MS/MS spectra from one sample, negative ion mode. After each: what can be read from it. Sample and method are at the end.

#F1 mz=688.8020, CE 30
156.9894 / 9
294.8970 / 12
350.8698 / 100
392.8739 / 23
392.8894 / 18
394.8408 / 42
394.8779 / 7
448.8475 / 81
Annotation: Reads as inorganic or metal-containing ion. Observed at 325 s.

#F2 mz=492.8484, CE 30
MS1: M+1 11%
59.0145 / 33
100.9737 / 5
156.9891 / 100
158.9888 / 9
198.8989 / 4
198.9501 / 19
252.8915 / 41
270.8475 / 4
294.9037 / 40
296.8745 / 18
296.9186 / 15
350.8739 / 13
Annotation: Reads as inorganic or metal-containing ion. Observed at 326 s.

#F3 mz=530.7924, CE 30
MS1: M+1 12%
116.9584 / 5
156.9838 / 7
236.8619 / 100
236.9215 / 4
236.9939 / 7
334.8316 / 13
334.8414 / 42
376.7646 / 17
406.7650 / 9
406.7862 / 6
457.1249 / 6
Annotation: Reads as inorganic or metal-containing ion. A better scan would help confirm this. Observed at 326 s.

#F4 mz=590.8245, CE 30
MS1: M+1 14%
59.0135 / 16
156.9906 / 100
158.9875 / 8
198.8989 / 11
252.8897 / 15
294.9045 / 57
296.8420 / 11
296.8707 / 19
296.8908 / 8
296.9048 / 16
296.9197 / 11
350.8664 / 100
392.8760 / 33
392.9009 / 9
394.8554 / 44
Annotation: Reads as inorganic or metal-containing ion. Observed at 326 s.

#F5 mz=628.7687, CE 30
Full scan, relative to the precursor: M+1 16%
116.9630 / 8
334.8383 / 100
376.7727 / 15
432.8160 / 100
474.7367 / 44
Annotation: Reads as inorganic or metal-containing ion. A better scan would help confirm this. Observed at 326 s.

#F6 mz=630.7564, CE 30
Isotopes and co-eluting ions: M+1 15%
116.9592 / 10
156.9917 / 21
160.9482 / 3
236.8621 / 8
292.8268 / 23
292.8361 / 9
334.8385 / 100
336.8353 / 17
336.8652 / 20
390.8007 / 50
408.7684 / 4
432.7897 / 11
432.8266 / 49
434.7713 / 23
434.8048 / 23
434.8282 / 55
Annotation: Reads as inorganic or metal-containing ion. Observed at 326 s.

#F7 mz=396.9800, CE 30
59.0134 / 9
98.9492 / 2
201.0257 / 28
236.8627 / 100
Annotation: Reads as inorganic or metal-containing ion. The spectrum may be mixed. Observed at 326 s.

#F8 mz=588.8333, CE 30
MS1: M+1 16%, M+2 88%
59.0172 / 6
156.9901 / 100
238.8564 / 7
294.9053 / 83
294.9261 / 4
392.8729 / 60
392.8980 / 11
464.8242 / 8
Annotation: Likely salt cluster ion: C8H7O14ClF3Na4K2-. Observed at 327 s.

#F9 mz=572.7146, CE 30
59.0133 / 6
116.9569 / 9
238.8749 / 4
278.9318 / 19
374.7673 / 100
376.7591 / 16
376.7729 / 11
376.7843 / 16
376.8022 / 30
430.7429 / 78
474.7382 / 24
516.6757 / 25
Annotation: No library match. No confident formula. Neutral losses: H3PO4 to 474.7382. By mass alone: 59.0133 C2H3O2-. Observed at 328 s.

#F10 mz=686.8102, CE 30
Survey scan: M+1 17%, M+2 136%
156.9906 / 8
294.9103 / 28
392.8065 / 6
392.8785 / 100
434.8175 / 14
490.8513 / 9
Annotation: Reads as inorganic or metal-containing ion. A better scan would help confirm this. Observed at 328 s.

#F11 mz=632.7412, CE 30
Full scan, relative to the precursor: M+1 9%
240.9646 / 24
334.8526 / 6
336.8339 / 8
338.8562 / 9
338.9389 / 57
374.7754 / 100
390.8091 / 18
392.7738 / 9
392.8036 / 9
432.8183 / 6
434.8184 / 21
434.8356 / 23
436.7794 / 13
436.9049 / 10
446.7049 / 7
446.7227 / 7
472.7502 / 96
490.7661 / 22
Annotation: Reads as inorganic or metal-containing ion. Observed at 329 s.

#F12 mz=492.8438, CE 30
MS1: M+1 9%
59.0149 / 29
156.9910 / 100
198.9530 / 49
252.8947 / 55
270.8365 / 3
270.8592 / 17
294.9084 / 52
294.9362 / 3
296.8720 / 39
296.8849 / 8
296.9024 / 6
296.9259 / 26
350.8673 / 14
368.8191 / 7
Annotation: Reads as inorganic or metal-containing ion. Observed at 330 s.

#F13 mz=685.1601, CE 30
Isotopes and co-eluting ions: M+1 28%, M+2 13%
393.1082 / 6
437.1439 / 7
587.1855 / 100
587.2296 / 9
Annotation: Ion formula probably C29H33O19-. This ion alone may not settle the call. Much of the strong signal is not assigned to this ion. Observed at 330 s.

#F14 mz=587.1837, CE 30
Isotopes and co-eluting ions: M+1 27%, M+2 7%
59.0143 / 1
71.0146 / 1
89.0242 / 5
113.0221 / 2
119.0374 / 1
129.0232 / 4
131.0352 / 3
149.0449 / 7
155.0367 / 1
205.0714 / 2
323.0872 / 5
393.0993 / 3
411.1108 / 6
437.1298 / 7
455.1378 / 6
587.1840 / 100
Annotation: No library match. No confident formula. By mass alone: 89.0242 C3H5O3-, 71.0146 C3H3O2-, 59.0143 C2H3O2-. Observed at 331 s.

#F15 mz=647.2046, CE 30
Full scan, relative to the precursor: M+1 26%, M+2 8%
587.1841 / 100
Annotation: Likely formula C22H36O18 ([M+CH3COO]-, ion C24H39O20-). Likely class: Organooxygen compounds. This ion alone may not settle the call. Observed at 331 s.
Peaks:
  587.1841 C22H35O18- (loss of C2H4O2)

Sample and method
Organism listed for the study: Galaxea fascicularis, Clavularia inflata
Acquired on: ABI Sciex 6600 TripleTOF
Preparation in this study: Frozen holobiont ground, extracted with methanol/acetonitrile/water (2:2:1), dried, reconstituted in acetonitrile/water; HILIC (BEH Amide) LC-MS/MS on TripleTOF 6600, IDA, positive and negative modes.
Sample: time: 72 h; treatment: control (27 °C); method: HILIC, negative mode; material: whole coral holobiont; chromatography: HILIC; ACQUITY UPLC BEH Amide (100 x 2.1mm,1.7um)
Dataset: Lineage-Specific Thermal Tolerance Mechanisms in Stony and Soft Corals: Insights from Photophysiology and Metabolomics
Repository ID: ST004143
